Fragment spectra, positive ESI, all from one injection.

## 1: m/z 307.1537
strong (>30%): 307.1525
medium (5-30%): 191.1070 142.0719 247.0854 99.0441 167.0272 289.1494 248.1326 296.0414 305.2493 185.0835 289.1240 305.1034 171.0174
Tentative composition C15H24NaO5+. Another ion of the same compound would help confirm this. Eluted at 2.9 min.

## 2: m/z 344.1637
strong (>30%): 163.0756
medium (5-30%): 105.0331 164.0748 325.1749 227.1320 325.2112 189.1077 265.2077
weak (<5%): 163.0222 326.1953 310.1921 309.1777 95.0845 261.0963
Formula candidates: C15H26N3O4S+ (score 0.27, explains 67%). Eluted at 5.4 min.

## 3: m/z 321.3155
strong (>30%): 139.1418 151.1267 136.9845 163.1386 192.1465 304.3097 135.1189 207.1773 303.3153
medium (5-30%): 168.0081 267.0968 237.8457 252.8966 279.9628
Tentative composition C22H41O+. Another ion of the same compound would help confirm this. Eluted at 8.4 min.

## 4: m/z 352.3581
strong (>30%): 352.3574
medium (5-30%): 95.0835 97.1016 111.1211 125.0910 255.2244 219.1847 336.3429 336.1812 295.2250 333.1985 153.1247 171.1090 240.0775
Low-mass fragments fit 97.1016 C7H13+. Eluted at 8.7 min.

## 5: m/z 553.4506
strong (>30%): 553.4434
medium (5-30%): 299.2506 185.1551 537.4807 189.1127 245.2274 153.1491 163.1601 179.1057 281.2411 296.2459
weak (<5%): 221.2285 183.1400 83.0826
No confident match or formula. Eluted at 9.4 min.

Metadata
Species: Homo sapiens
Instrument: maXis
Clinical group: deceased
Extract: 80% methanol
Material: skin swab
Treatment: decomposition of donor body outdoors
Method: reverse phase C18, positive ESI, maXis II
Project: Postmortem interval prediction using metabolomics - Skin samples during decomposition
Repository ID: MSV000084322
